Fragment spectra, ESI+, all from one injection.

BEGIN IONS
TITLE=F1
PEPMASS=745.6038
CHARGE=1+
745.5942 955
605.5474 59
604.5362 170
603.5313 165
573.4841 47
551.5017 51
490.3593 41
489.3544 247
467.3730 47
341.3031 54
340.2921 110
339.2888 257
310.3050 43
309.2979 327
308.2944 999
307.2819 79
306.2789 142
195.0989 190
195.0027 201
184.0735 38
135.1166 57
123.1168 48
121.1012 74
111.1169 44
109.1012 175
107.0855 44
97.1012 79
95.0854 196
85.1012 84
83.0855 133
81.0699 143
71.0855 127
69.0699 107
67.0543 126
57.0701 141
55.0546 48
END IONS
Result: By mass alone: 135.1166 C10H15+, 121.1012 C9H13+, 109.1012 C8H13+, 97.1012 C7H13+, 95.0854 C7H11+, 85.1012 C6H13+, 83.0855 C6H11+, 81.0699 C6H9+, 71.0855 C5H11+, 69.0699 C5H9+, 67.0543 C5H7+, 57.0701 C4H9+. Eluted at 8.9 min.

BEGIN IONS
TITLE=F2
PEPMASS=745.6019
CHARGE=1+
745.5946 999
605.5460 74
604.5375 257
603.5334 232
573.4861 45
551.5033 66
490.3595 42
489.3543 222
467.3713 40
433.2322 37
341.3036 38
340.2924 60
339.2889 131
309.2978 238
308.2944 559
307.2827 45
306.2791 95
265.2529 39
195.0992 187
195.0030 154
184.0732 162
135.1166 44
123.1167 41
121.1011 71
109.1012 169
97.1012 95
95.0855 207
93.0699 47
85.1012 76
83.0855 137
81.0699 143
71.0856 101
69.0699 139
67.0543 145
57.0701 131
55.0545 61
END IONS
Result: By mass alone: 135.1166 C10H15+, 123.1167 C9H15+, 121.1011 C9H13+, 109.1012 C8H13+, 97.1012 C7H13+, 95.0855 C7H11+, 93.0699 C7H9+, 85.1012 C6H13+, 83.0855 C6H11+, 81.0699 C6H9+, 71.0856 C5H11+, 69.0699 C5H9+, 67.0543 C5H7+, 57.0701 C4H9+, 55.0545 C4H7+. Eluted at 9.5 min.

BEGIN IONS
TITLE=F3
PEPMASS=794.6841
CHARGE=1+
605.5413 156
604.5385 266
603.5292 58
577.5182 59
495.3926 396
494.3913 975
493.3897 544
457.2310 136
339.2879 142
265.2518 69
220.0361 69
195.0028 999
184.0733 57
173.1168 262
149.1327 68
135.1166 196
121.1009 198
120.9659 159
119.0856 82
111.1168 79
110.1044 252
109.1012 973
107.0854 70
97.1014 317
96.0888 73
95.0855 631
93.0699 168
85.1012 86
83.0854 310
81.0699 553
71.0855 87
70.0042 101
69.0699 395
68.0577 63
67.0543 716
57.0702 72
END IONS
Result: By mass alone: 149.1327 C11H17+, 135.1166 C10H15+, 121.1009 C9H13+, 119.0856 C9H11+, 111.1168 C8H15+, 109.1012 C8H13+, 107.0854 C8H11+, 97.1014 C7H13+, 95.0855 C7H11+, 93.0699 C7H9+, 85.1012 C6H13+, 83.0854 C6H11+, 81.0699 C6H9+, 71.0855 C5H11+, 69.0699 C5H9+, 67.0543 C5H7+, 57.0702 C4H9+. Eluted at 9.6 min.

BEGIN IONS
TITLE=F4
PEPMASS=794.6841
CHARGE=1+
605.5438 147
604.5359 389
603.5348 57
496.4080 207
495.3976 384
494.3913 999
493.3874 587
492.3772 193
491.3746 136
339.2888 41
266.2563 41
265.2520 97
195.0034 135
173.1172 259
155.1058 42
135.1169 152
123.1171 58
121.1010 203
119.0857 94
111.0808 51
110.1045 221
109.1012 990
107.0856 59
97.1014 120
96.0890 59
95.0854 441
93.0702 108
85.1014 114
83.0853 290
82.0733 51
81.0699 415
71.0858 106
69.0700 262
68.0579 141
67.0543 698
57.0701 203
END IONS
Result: By mass alone: 173.1172 C9H17O3+, 135.1169 C10H15+, 123.1171 C9H15+, 121.1010 C9H13+, 119.0857 C9H11+, 111.0808 C7H11O+, 109.1012 C8H13+, 107.0856 C8H11+, 97.1014 C7H13+, 95.0854 C7H11+, 93.0702 C7H9+, 85.1014 C6H13+, 83.0853 C6H11+, 81.0699 C6H9+, 71.0858 C5H11+, 69.0700 C5H9+, 67.0543 C5H7+, 57.0701 C4H9+. Eluted at 10.1 min.

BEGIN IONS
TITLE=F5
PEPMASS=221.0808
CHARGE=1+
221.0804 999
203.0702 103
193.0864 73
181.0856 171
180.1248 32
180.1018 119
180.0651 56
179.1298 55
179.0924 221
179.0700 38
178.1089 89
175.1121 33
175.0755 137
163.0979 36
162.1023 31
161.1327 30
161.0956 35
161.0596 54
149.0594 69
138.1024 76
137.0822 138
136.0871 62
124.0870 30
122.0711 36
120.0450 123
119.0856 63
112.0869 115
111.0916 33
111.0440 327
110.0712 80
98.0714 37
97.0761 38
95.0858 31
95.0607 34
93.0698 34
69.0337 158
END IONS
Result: The ion is C12H13O4+. May be an in-source fragment. Eluted at 10.2 min.

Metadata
Instrument: Q Exactive
Run type: blank
Method: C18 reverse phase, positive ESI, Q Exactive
Study: Chemical and Genetic Fungal Diversity
